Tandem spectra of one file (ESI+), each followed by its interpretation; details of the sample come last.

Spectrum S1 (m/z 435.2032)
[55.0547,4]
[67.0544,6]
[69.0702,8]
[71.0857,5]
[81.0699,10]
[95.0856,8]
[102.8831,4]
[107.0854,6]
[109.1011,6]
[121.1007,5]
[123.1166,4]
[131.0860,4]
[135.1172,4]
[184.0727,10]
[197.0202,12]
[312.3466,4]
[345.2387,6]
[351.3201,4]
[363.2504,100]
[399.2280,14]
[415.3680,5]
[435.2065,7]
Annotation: Low-mass fragments fit 107.0854 C8H11+, 95.0856 C7H11+, 81.0699 C6H9+, 69.0702 C5H9+, 67.0544 C5H7+. No confident formula. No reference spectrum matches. Observed at 7.1 min.

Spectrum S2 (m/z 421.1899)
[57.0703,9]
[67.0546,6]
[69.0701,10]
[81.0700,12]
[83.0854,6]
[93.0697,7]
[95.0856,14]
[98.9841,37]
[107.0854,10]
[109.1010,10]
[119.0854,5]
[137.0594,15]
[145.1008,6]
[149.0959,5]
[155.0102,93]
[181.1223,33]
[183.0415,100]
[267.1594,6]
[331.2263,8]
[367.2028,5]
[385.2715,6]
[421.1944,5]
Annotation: Low-mass fragments fit 109.1010 C8H13+, 107.0854 C8H11+, 95.0856 C7H11+, 81.0700 C6H9+, 69.0701 C5H9+. No confident formula. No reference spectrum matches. Observed at 7.1 min.

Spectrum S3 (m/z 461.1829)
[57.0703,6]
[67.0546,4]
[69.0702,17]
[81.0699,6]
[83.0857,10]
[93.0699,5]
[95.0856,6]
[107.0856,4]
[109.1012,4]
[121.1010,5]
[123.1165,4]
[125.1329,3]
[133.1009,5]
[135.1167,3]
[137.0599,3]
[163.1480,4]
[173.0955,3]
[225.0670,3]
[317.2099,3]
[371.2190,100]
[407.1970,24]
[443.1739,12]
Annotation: Low-mass fragments fit 95.0856 C7H11+, 83.0857 C6H11+, 81.0699 C6H9+, 69.0702 C5H9+, 57.0703 C4H9+. No confident formula. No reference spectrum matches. Observed at 7.2 min.

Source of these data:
Source given for the study: environmental samples
Acquired on: Q Exactive
Preparation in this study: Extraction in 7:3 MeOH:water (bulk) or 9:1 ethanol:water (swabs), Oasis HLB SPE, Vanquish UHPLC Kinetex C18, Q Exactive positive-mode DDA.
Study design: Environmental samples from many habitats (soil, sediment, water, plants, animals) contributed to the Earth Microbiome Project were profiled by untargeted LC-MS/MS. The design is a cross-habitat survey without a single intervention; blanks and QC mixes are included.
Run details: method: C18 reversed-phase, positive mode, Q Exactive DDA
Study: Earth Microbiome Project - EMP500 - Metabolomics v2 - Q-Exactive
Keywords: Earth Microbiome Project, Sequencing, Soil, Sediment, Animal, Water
